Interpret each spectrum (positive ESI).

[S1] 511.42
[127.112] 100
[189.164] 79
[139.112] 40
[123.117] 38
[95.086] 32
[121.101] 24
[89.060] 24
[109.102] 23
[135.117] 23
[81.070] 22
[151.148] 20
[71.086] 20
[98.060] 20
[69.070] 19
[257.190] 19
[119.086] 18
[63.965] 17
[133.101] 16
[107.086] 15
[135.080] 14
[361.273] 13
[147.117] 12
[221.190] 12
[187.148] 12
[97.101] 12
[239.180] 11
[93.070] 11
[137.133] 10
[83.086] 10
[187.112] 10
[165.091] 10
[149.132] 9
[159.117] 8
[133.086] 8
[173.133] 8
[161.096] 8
By mass alone: 173.133 C13H17+, 161.096 C11H13O+, 159.117 C12H15+, 151.148 C11H19+, 149.132 C11H17+, 139.112 C9H15O+, 137.133 C10H17+, 135.080 C9H11O+, 127.112 C8H15O+, 119.086 C9H11+, 109.102 C8H13+, 107.086 C8H11+, 98.060 C5H8NO+, 97.101 C7H13+, 95.086 C7H11+, 93.070 C7H9+, 89.060 C4H9O2+, 83.086 C6H11+, 81.070 C6H9+, 71.086 C5H11+, 69.070 C5H9+. Commonly read as 89.060 (polyethylene glycol unit), though other structures fit. No confident formula. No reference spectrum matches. RT = 8.7 min

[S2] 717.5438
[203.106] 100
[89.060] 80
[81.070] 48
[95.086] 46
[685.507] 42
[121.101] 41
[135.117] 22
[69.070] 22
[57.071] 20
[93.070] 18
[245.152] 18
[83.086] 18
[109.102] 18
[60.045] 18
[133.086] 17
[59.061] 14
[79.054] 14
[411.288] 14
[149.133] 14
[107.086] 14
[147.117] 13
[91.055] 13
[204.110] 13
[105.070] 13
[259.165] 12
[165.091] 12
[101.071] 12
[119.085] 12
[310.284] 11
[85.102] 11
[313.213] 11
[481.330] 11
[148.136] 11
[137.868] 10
By mass alone: 149.133 C11H17+, 119.085 C9H11+, 109.102 C8H13+, 107.086 C8H11+, 105.070 C8H9+, 101.071 C4H9N2O+, 95.086 C7H11+, 93.070 C7H9+, 91.055 C7H7+, 89.060 C4H9O2+, 85.102 C6H13+, 83.086 C6H11+, 81.070 C6H9+, 79.054 C6H7+, 69.070 C5H9+, 60.045 C2H6NO+, 59.061 C2H7N2+. Commonly read as 89.060 (polyethylene glycol unit), though other structures fit. No confident formula. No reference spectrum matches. RT = 8.8 min

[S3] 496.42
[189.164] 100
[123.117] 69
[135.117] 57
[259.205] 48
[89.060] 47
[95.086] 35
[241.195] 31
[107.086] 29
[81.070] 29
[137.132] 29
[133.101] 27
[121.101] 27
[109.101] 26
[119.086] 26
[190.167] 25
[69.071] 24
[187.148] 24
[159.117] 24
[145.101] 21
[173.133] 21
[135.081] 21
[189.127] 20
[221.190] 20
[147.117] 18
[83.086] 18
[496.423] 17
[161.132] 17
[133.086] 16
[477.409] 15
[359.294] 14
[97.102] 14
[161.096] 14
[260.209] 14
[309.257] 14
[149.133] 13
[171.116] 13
By mass alone: 173.133 C13H17+, 159.117 C12H15+, 149.133 C11H17+, 137.132 C10H17+, 135.081 C9H11O+, 119.086 C9H11+, 109.101 C8H13+, 107.086 C8H11+, 97.102 C7H13+, 95.086 C7H11+, 89.060 C4H9O2+, 83.086 C6H11+, 81.070 C6H9+, 69.071 C5H9+. Commonly read as 89.060 (polyethylene glycol unit), though other structures fit. No confident formula. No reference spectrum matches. RT = 8.8 min

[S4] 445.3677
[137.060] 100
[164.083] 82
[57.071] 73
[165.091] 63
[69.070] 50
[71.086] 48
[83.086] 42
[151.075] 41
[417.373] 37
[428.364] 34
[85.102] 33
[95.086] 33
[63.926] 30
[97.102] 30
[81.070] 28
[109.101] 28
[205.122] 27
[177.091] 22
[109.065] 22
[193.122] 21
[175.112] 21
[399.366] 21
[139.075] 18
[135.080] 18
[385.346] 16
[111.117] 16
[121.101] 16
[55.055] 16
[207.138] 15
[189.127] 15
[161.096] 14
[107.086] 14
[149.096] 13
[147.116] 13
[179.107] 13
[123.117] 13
By mass alone: 149.096 C10H13O+, 111.117 C8H15+, 109.101 C8H13+, 109.065 C7H9O+, 107.086 C8H11+, 97.102 C7H13+, 95.086 C7H11+, 85.102 C6H13+, 83.086 C6H11+, 81.070 C6H9+, 71.086 C5H11+, 69.070 C5H9+. No confident formula. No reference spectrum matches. RT = 8.7 min

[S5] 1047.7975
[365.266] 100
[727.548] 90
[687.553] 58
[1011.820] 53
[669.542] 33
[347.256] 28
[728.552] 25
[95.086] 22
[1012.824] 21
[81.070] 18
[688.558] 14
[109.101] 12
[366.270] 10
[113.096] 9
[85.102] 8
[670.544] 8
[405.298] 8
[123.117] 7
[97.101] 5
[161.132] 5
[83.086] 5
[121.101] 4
By mass alone: 113.096 C7H13O+, 109.101 C8H13+, 97.101 C7H13+, 95.086 C7H11+, 85.102 C6H13+, 81.070 C6H9+. No confident formula. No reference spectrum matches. RT = 8.7 min

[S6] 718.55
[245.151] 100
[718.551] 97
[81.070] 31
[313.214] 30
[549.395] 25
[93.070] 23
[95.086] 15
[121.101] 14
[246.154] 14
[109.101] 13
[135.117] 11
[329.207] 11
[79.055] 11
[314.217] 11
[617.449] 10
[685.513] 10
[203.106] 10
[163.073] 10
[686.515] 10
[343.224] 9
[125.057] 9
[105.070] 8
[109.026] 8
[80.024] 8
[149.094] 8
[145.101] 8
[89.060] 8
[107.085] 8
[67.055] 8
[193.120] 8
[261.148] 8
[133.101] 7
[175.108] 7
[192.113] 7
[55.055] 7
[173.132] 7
By mass alone: 173.132 C13H17+, 109.101 C8H13+, 107.085 C8H11+, 105.070 C8H9+, 95.086 C7H11+, 93.070 C7H9+, 89.060 C4H9O2+, 81.070 C6H9+, 79.055 C6H7+, 67.055 C5H7+, 55.055 C4H7+. No confident formula. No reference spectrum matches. RT = 8.7 min

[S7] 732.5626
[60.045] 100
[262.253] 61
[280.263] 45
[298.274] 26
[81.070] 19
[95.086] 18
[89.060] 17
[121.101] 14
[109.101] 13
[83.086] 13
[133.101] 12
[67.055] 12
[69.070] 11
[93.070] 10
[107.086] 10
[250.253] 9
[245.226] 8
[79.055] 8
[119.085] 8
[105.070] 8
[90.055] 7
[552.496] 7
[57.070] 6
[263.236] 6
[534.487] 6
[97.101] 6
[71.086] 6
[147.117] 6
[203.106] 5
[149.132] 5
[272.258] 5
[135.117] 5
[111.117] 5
By mass alone: 149.132 C11H17+, 119.085 C9H11+, 111.117 C8H15+, 109.101 C8H13+, 107.086 C8H11+, 105.070 C8H9+, 97.101 C7H13+, 95.086 C7H11+, 93.070 C7H9+, 90.055 C3H8NO2+, 89.060 C4H9O2+, 83.086 C6H11+, 81.070 C6H9+, 79.055 C6H7+, 71.086 C5H11+, 69.070 C5H9+, 67.055 C5H7+, 57.070 C4H9+. Commonly read as 89.060 (polyethylene glycol unit), though other structures fit. No confident formula. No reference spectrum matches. RT = 8.8 min

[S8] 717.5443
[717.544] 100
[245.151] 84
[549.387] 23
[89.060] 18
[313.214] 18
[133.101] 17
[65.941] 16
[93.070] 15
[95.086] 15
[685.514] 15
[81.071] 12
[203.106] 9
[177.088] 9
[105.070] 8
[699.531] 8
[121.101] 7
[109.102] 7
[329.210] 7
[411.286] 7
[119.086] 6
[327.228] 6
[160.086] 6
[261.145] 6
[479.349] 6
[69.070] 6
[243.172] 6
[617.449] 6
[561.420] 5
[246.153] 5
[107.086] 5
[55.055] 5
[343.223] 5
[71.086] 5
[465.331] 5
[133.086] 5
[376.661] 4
By mass alone: 119.086 C9H11+, 109.102 C8H13+, 107.086 C8H11+, 105.070 C8H9+, 95.086 C7H11+, 93.070 C7H9+, 89.060 C4H9O2+, 71.086 C5H11+, 69.070 C5H9+, 55.055 C4H7+. Commonly read as 89.060 (polyethylene glycol unit), though other structures fit. No confident formula. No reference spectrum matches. RT = 8.7 min

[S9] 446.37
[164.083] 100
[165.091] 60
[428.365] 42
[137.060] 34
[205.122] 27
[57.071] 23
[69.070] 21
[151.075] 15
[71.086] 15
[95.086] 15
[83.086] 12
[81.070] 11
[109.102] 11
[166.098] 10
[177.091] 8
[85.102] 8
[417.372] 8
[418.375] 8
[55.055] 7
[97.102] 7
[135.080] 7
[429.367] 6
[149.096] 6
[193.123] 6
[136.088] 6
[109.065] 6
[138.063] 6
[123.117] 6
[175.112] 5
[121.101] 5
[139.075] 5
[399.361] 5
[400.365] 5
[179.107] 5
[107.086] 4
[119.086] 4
Ion formula probably C29H49O3+. What was isolated is the M+1 isotope of that ion. (p = 0.75). RT = 8.7 min

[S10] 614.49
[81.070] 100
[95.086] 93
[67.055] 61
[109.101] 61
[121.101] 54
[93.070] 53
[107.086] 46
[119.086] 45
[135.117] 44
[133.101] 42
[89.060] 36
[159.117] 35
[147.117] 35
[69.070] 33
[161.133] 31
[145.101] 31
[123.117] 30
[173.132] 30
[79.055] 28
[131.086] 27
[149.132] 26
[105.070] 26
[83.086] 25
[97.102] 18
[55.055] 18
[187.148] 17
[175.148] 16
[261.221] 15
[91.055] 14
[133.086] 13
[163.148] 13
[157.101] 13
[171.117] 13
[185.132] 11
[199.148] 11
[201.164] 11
By mass alone: 173.132 C13H17+, 171.117 C13H15+, 163.148 C12H19+, 161.133 C12H17+, 159.117 C12H15+, 157.101 C12H13+, 149.132 C11H17+, 131.086 C10H11+, 119.086 C9H11+, 109.101 C8H13+, 107.086 C8H11+, 105.070 C8H9+, 97.102 C7H13+, 95.086 C7H11+, 93.070 C7H9+, 91.055 C7H7+, 89.060 C4H9O2+, 83.086 C6H11+, 81.070 C6H9+, 79.055 C6H7+, 69.070 C5H9+, 67.055 C5H7+. Commonly read as 89.060 (polyethylene glycol unit), though other structures fit. No confident formula. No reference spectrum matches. RT = 8.7 min

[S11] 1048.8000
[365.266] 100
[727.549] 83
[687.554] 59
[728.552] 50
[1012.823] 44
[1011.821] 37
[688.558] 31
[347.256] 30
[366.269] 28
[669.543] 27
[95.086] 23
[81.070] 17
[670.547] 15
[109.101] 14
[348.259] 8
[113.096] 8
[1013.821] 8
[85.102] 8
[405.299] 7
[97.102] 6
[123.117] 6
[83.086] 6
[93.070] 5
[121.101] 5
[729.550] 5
By mass alone: 113.096 C7H13O+, 109.101 C8H13+, 97.102 C7H13+, 95.086 C7H11+, 93.070 C7H9+, 85.102 C6H13+, 83.086 C6H11+, 81.070 C6H9+. No confident formula. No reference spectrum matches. RT = 8.7 min

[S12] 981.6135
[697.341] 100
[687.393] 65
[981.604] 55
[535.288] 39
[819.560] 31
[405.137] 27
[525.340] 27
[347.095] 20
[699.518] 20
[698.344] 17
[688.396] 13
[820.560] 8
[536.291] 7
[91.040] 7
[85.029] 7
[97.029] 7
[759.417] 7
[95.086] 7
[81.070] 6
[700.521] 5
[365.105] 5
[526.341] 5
By mass alone: 97.029 C5H5O2+, 95.086 C7H11+, 91.040 C3H7O3+, 85.029 C4H5O2+, 81.070 C6H9+. No confident formula. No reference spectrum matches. RT = 8.7 min

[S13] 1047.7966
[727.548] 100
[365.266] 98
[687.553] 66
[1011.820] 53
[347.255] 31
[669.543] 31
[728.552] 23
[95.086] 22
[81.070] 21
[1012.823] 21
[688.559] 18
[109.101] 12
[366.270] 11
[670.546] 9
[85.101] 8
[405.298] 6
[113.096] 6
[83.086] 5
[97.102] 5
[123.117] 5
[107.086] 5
By mass alone: 113.096 C7H13O+, 109.101 C8H13+, 95.086 C7H11+, 85.101 C6H13+, 83.086 C6H11+, 81.070 C6H9+. No confident formula. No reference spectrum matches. RT = 8.7 min

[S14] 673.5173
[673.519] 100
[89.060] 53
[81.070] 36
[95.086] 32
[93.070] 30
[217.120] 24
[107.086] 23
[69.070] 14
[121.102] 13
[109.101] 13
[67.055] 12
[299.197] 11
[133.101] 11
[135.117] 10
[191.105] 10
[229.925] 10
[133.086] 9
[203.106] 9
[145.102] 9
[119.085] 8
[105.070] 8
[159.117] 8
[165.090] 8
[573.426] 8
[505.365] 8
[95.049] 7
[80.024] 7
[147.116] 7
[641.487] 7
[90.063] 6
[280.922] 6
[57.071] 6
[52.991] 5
By mass alone: 159.117 C12H15+, 119.085 C9H11+, 109.101 C8H13+, 107.086 C8H11+, 105.070 C8H9+, 95.086 C7H11+, 95.049 C6H7O+, 93.070 C7H9+, 89.060 C4H9O2+, 81.070 C6H9+, 69.070 C5H9+, 67.055 C5H7+. Commonly read as 89.060 (polyethylene glycol unit), though other structures fit. No confident formula. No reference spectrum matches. RT = 8.7 min

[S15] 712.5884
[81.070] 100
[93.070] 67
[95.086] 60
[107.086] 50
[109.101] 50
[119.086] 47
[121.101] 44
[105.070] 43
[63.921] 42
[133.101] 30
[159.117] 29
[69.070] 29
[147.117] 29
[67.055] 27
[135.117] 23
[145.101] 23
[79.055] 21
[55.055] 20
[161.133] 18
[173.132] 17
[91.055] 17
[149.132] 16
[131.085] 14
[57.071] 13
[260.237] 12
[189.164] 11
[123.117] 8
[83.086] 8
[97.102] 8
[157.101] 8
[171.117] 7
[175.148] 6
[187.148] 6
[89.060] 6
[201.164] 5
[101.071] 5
By mass alone: 173.132 C13H17+, 171.117 C13H15+, 161.133 C12H17+, 157.101 C12H13+, 131.085 C10H11+, 119.086 C9H11+, 109.101 C8H13+, 107.086 C8H11+, 105.070 C8H9+, 101.071 C4H9N2O+, 97.102 C7H13+, 95.086 C7H11+, 93.070 C7H9+, 91.055 C7H7+, 89.060 C4H9O2+, 83.086 C6H11+, 81.070 C6H9+, 79.055 C6H7+, 69.070 C5H9+, 67.055 C5H7+. Commonly read as 91.055 (benzyl or tropylium), though other structures fit. No confident formula. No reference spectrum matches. RT = 8.7 min

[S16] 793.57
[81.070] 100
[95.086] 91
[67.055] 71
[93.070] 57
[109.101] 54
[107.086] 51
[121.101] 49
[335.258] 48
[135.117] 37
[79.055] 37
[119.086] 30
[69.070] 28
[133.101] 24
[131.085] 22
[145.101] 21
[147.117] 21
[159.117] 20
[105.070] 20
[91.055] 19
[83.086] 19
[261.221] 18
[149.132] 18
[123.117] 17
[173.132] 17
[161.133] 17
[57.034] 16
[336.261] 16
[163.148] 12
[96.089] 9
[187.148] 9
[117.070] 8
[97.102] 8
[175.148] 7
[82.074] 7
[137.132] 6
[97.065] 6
By mass alone: 173.132 C13H17+, 163.148 C12H19+, 161.133 C12H17+, 159.117 C12H15+, 149.132 C11H17+, 137.132 C10H17+, 131.085 C10H11+, 119.086 C9H11+, 117.070 C9H9+, 109.101 C8H13+, 107.086 C8H11+, 105.070 C8H9+, 97.102 C7H13+, 97.065 C6H9O+, 95.086 C7H11+, 93.070 C7H9+, 91.055 C7H7+, 83.086 C6H11+, 81.070 C6H9+, 79.055 C6H7+, 69.070 C5H9+, 67.055 C5H7+. Commonly read as 91.055 (benzyl or tropylium), though other structures fit. No confident formula. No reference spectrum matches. RT = 8.7 min

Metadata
Sample origin: Euphorbiaceae
MS platform: Q-Exactive Plus
Preparation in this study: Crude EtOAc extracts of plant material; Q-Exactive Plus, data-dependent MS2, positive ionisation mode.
Sample: extract: ethyl acetate; method: Q-Exactive Plus, ddMS2, positive mode; material: plant crude extract; setting: New Caledonia
Title: New Caledonian Euphorbiaceae part1
Tags: euphorbiaceae, new-caledonia
